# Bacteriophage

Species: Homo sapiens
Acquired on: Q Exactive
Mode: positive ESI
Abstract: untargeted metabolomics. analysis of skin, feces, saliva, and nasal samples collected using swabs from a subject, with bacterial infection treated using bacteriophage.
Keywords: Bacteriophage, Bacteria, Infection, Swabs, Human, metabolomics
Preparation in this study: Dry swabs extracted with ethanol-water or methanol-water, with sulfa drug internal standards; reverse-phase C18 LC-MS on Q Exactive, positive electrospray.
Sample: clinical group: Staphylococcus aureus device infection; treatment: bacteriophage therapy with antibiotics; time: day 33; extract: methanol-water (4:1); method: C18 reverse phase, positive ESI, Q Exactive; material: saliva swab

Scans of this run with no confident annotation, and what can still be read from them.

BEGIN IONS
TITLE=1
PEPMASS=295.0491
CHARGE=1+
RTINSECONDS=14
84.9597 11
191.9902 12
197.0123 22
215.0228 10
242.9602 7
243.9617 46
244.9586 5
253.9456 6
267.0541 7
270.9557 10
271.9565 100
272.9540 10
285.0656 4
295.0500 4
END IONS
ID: Reads as inorganic or metal-containing ion.

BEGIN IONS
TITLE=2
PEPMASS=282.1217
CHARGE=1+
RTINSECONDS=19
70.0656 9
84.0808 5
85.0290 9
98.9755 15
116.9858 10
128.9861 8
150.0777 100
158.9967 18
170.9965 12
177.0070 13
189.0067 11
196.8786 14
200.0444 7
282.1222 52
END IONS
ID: The ion is C11H21KN3O3+. Another ion of the same compound would help confirm this.

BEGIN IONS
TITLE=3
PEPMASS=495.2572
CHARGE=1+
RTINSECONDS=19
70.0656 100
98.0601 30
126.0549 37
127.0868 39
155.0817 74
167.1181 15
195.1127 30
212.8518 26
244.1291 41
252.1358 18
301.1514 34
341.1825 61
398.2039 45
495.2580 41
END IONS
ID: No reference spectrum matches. Formula: undetermined. Low-mass fragments fit 167.1181 C9H15N2O+, 155.0817 C7H11N2O2+, 127.0868 C6H11N2O+, 126.0549 C6H8NO2+, 98.0601 C5H8NO+, 70.0656 C4H8N+.

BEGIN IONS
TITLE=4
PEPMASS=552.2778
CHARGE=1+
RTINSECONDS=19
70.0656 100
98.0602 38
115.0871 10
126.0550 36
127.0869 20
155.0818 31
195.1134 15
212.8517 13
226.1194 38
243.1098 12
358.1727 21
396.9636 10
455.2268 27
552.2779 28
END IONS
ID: Ion formula probably C24H38N7O8+.
Annotated peaks: 552.2779 C24H38N7O8+ precursor; 358.1727 C14H24N5O6+; 243.1098 C9H15N4O4+; 226.1194 C10H16N3O3+; 195.1134 C10H15N2O2+; 155.0818 C7H11N2O2+; 127.0869 C6H11N2O+; 126.0550 C6H8NO2+; 115.0871 C5H11N2O+; 98.0602 C5H8NO+; 70.0656 C4H8N+

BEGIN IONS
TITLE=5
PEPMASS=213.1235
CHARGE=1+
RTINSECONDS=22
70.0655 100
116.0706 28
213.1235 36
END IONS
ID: [M+H]+ of C10H16N2O3; a weak lead is Pro-Pro, O=C(O)C1CCCN1C(=O)C1CCCN1 or something close to it. Likely class: Carboxylic acids and derivatives.
Structure candidates for C10H16N2O3 [M+H]+, most likely first: Pro-Pro, O=C(O)C1CCCN1C(=O)C1CCCN1: 0.68; other: 0.32
Annotated peaks: 213.1235 C10H17N2O3+ precursor; 116.0706 C5H10NO2+; 70.0655 C4H8N+

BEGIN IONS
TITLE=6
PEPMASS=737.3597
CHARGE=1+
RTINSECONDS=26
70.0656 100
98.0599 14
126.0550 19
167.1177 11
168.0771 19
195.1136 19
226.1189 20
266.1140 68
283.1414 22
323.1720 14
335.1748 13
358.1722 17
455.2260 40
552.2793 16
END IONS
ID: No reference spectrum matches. Formula candidates: C35H53N4O13+ (score 0.12, explains 93%). Low-mass fragments fit 168.0771 C7H10N3O2+, 167.1177 C9H15N2O+, 126.0550 C6H8NO2+, 98.0599 C5H8NO+, 70.0656 C4H8N+.

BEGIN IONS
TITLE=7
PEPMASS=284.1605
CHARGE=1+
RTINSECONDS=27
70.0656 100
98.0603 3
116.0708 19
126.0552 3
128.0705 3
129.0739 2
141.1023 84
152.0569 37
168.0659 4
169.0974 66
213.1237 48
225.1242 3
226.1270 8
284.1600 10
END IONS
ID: Likely Ala-Pro-Pro, CC(N)C(=O)N1CCCC1C(=O)N1CCCC1C(=O)O or a close isomer (C13H21N3O4, [M+H]+).
Structure candidates for C13H21N3O4 [M+H]+, most likely first: Ala-Pro-Pro, CC(N)C(=O)N1CCCC1C(=O)N1CCCC1C(=O)O: 0.77; other: 0.23
Annotated peaks: 284.1600 C13H22N3O4+ precursor; 213.1237 C10H17N2O3+; 169.0974 C8H13N2O2+; 141.1023 C7H13N2O+; 116.0708 C5H10NO2+; 70.0656 C4H8N+

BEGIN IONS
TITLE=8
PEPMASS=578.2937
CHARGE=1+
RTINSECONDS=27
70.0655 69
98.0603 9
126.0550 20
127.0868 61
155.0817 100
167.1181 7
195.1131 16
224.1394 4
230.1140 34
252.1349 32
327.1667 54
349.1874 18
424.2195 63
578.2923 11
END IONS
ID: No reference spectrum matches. Formula: undetermined. Low-mass fragments fit 167.1181 C9H15N2O+, 155.0817 C7H11N2O2+, 127.0868 C6H11N2O+, 126.0550 C6H8NO2+, 98.0603 C5H8NO+, 70.0655 C4H8N+.

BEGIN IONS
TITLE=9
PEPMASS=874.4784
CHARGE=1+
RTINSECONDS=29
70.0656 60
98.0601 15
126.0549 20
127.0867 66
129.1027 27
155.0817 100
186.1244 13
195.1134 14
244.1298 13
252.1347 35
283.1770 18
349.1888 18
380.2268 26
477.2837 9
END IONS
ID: C40H64N11O11+; most likely C40H63N11O11 as [M+H]+. No structure assigned. Likely class: Polypeptides.
Structure candidates for C40H63N11O11 [M+H]+, most likely first: NCCCCC(NC(=O)CNC(=O)C1CCCN1C(=O)C1CCCN1C(=O)C1CCCN1C(=O)C1CCCN1C(=O)CN)C(=O)N1CCCC1C(=O)NC(CCC(N)=O)C(=O)O (in silico): 0.14; other: 0.86
Annotated peaks: 349.1888 C18H21N8+; 283.1770 C13H23N4O3+; 252.1347 C12H18N3O3+; 244.1298 C10H18N3O4+; 195.1134 C10H15N2O2+; 186.1244 C8H16N3O2+; 155.0817 C7H11N2O2+; 129.1027 C6H13N2O+; 127.0867 C6H11N2O+; 126.0549 C6H8NO2+; 98.0601 C5H8NO+; 70.0656 C4H8N+

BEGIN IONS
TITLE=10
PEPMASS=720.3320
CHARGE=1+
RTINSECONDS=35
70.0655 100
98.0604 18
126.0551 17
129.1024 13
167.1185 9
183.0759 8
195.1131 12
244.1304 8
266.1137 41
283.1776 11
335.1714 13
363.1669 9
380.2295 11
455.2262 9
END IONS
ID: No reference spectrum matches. Formula: undetermined. Low-mass fragments fit 167.1185 C9H15N2O+, 129.1024 C6H13N2O+, 126.0551 C6H8NO2+, 98.0604 C5H8NO+, 70.0655 C4H8N+.

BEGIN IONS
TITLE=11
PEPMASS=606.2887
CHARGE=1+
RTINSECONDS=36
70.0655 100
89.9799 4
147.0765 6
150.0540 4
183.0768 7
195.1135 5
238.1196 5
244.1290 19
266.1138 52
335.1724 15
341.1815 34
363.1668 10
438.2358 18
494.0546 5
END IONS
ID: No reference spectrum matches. Formula: undetermined. Low-mass fragments fit 147.0765 C5H11N2O3+, 70.0655 C4H8N+.

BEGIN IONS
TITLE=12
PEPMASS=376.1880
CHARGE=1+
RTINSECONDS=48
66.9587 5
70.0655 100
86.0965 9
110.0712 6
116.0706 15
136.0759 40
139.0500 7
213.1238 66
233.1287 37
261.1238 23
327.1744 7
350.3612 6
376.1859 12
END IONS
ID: Likely Tyr-Pro-Pro, NC(Cc1ccc(O)cc1)C(=O)N1CCCC1C(=O)N1CCCC1C(=O)O or a close isomer (C19H25N3O5, [M+H]+). Likely class: Polypeptides.
Structure candidates for C19H25N3O5 [M+H]+, most likely first: Tyr-Pro-Pro, NC(Cc1ccc(O)cc1)C(=O)N1CCCC1C(=O)N1CCCC1C(=O)O: 0.74; other: 0.26
Annotated peaks: 376.1859 C19H26N3O5+ precursor; 261.1238 C14H17N2O3+; 233.1287 C13H17N2O2+; 213.1238 C10H17N2O3+; 139.0500 C6H7N2O2+; 136.0759 C8H10NO+; 116.0706 C5H10NO2+; 110.0712 C5H8N3+; 86.0965 C5H12N+; 70.0655 C4H8N+

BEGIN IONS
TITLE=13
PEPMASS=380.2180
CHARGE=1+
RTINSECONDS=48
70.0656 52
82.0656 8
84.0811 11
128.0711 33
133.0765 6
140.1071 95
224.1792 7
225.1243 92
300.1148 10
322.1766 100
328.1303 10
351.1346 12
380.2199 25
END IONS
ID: Ion formula probably C19H30N3O5+.
Annotated peaks: 380.2199 C19H30N3O5+ precursor; 322.1766 C16H24N3O4+; 225.1243 C11H17N2O3+; 140.1071 C8H14NO+; 133.0765 C8H9N2+; 128.0711 C6H10NO2+; 84.0811 C5H10N+; 82.0656 C5H8N+; 70.0656 C4H8N+

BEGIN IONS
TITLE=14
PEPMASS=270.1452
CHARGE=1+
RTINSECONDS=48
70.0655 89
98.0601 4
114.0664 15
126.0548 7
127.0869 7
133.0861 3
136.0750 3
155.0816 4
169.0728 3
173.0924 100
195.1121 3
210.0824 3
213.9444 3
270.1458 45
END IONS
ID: [M+H]+ of C12H19N3O4; a weak lead is Pro-Pro-Gly, O=C(O)CNC(=O)C1CCCN1C(=O)C1CCCN1 or something close to it.
Structure candidates for C12H19N3O4 [M+H]+, most likely first: Pro-Pro-Gly, O=C(O)CNC(=O)C1CCCN1C(=O)C1CCCN1: 0.60; other: 0.40
Annotated peaks: 270.1458 C12H20N3O4+ precursor; 173.0924 C7H13N2O3+; 127.0869 C6H11N2O+; 126.0548 C6H8NO2+; 114.0664 C4H8N3O+; 70.0655 C4H8N+

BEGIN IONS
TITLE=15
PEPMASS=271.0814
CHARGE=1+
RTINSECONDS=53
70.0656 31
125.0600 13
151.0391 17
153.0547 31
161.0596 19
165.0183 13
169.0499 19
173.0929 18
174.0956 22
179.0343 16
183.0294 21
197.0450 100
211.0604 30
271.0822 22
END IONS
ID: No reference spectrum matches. Formula: undetermined. Mass differences fit C2H4O2 to 211.0604. Low-mass fragments fit 169.0499 C8H9O4+, 153.0547 C8H9O3+, 125.0600 C7H9O2+, 70.0656 C4H8N+.

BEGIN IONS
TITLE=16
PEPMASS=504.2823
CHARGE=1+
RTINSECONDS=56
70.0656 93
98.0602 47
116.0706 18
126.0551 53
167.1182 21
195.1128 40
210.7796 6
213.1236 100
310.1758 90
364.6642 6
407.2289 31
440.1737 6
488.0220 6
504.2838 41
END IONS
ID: Likely O=C(O)C1CCCN1C(=O)C1CCCN1C(=O)C1CCCN1C(=O)C1CCCN1C(=O)C1CCCN1 or a close isomer (C25H37N5O6, [M+H]+).
Structure candidates for C25H37N5O6 [M+H]+, most likely first: O=C(O)C1CCCN1C(=O)C1CCCN1C(=O)C1CCCN1C(=O)C1CCCN1C(=O)C1CCCN1: 0.79; other: 0.21
Annotated peaks: 504.2838 C25H38N5O6+ precursor; 407.2289 C20H31N4O5+; 310.1758 C15H24N3O4+; 213.1236 C10H17N2O3+; 195.1128 C10H15N2O2+; 167.1182 C9H15N2O+; 126.0551 C6H8NO2+; 116.0706 C5H10NO2+; 98.0602 C5H8NO+; 70.0656 C4H8N+

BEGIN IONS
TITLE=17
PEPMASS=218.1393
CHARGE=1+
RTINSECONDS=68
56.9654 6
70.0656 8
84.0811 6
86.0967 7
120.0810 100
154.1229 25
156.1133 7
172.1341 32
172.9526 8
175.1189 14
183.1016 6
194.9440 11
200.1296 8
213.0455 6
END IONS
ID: Ion formula probably C10H20NO4+.
Annotated peaks: 183.1016 C10H15O3+; 172.1341 C9H18NO2+; 154.1229 C9H16NO+; 120.0810 C8H10N+; 86.0967 C5H12N+; 84.0811 C5H10N+; 70.0656 C4H8N+

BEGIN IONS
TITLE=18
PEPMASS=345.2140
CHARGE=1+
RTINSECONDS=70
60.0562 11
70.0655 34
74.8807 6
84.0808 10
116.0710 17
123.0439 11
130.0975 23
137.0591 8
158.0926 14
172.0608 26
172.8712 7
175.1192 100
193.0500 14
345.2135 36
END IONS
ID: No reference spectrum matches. Formula candidates: C15H29N4O5+ (score 0.11, explains 84%). Low-mass fragments fit 172.0608 C7H10NO4+, 158.0926 C6H12N3O2+, 130.0975 C5H12N3O+, 123.0439 C7H7O2+, 116.0710 C5H10NO2+, 84.0808 C5H10N+, 70.0655 C4H8N+.

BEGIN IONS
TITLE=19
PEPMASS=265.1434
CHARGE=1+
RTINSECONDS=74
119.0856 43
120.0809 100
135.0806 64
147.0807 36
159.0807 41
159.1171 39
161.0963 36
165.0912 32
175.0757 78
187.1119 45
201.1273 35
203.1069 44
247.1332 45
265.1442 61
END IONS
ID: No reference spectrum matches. Formula: undetermined. Mass differences fit H2O to 247.1332, CH2O2 + H2O to 201.1273, C6H10O4 to 119.0856. Low-mass fragments fit 159.1171 C12H15+, 135.0806 C9H11O+, 120.0809 C8H10N+, 119.0856 C9H11+.

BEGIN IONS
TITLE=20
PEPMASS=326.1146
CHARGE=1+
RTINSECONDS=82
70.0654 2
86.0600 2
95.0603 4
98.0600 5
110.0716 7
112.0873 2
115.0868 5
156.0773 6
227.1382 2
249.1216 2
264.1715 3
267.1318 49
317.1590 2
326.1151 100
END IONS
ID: Ion formula probably C12H21N3NaO4S+.
Annotated peaks: 326.1151 C12H21N3NaO4S+ precursor; 267.1318 C11H20N2NaO4+; 249.1216 C11H18N2NaO3+; 156.0773 C6H10N3O2+; 115.0868 C5H11N2O+; 110.0716 C5H8N3+; 98.0600 C5H8NO+; 95.0603 C5H7N2+; 86.0600 C4H8NO+; 70.0654 C4H8N+

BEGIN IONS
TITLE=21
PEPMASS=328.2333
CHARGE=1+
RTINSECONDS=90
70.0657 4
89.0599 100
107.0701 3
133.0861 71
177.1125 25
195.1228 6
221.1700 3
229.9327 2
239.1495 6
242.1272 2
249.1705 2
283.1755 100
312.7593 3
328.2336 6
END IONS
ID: Tentatively CCOCCOCCOCCOCCOCCOCCO (C14H30O7, [M+NH4]+). Likely class: Organooxygen compounds.
Structure candidates for C14H30O7 [M+NH4]+, most likely first: CCOCCOCCOCCOCCOCCOCCO: 0.63; other: 0.37
Annotated peaks: 328.2336 C14H34NO7+ precursor; 283.1755 C12H27O7+; 239.1495 C10H23O6+; 195.1228 C8H19O5+; 177.1125 C8H17O4+; 133.0861 C6H13O3+; 89.0599 C4H9O2+

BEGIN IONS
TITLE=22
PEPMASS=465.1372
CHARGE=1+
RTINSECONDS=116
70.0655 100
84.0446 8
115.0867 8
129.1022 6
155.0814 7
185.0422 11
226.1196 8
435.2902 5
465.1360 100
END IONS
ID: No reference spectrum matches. Formula: undetermined. Low-mass fragments fit 155.0814 C7H11N2O2+, 129.1022 C6H13N2O+, 115.0867 C5H11N2O+, 84.0446 C4H6NO+, 70.0655 C4H8N+.

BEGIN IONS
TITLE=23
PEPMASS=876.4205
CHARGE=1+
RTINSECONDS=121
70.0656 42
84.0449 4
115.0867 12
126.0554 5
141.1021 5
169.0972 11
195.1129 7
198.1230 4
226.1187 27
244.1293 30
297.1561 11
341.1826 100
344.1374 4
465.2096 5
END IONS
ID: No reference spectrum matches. Formula: undetermined. Low-mass fragments fit 169.0972 C8H13N2O2+, 141.1021 C7H13N2O+, 126.0554 C6H8NO2+, 115.0867 C5H11N2O+, 70.0656 C4H8N+.

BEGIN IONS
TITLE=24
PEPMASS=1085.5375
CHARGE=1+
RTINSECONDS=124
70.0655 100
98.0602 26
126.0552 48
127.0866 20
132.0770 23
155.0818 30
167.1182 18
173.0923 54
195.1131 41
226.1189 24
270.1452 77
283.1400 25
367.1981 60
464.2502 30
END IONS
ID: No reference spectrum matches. Formula: undetermined. Low-mass fragments fit 173.0923 C7H13N2O3+, 167.1182 C9H15N2O+, 155.0818 C7H11N2O2+, 127.0866 C6H11N2O+, 126.0552 C6H8NO2+, 98.0602 C5H8NO+, 70.0655 C4H8N+.

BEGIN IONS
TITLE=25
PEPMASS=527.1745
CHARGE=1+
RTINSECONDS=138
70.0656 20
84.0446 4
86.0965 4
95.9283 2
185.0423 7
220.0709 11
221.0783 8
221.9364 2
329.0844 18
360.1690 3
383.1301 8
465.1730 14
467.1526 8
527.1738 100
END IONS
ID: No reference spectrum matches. Formula: undetermined. Mass differences fit C2H4O2 to 467.1526. Low-mass fragments fit 86.0965 C5H12N+, 84.0446 C4H6NO+, 70.0656 C4H8N+.

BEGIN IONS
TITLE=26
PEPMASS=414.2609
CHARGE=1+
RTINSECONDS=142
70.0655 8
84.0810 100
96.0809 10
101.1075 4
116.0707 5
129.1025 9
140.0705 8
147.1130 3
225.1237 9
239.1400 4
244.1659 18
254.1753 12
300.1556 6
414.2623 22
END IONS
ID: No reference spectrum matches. Formula candidates: C20H36N3O6+ (score 0.09, explains 100%). Low-mass fragments fit 140.0705 C7H10NO2+, 129.1025 C6H13N2O+, 96.0809 C6H10N+, 84.0810 C5H10N+, 70.0655 C4H8N+.

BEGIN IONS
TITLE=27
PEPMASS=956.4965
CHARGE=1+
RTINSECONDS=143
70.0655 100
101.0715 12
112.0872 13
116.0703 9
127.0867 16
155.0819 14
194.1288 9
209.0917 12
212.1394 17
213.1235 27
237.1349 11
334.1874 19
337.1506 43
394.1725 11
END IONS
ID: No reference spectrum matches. Formula: undetermined. Low-mass fragments fit 155.0819 C7H11N2O2+, 127.0867 C6H11N2O+, 116.0703 C5H10NO2+, 112.0872 C5H10N3+, 101.0715 C4H9N2O+, 70.0655 C4H8N+.

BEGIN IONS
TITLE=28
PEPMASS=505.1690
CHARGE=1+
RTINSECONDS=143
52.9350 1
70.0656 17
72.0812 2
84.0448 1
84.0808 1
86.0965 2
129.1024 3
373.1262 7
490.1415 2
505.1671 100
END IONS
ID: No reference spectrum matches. Formula: undetermined. Mass differences fit C5H8O4 to 373.1262. Low-mass fragments fit 129.1024 C6H13N2O+, 86.0965 C5H12N+, 84.0808 C5H10N+, 84.0448 C4H6NO+, 72.0812 C4H10N+, 70.0656 C4H8N+.

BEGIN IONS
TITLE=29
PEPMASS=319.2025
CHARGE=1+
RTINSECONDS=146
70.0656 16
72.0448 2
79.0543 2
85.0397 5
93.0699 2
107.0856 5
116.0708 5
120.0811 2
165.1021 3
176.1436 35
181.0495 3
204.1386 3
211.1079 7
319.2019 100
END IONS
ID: Ion formula probably C18H27N2O3+.
Structure candidates for C18H26N2O3 [M+H]+, most likely first: CC(C)(C)c1ccc(CC(N)C(=O)N2CCCC2C(=O)O)cc1 (in silico): 0.11; other: 0.89
Annotated peaks: 319.2019 C18H27N2O3+ precursor; 211.1079 C10H15N2O3+; 204.1386 C13H18NO+; 176.1436 C12H18N+; 165.1021 C9H13N2O+; 120.0811 C8H10N+; 116.0708 C5H10NO2+; 107.0856 C8H11+; 93.0699 C7H9+; 85.0397 C3H5N2O+; 79.0543 C6H7+; 72.0448 C3H6NO+; 70.0656 C4H8N+
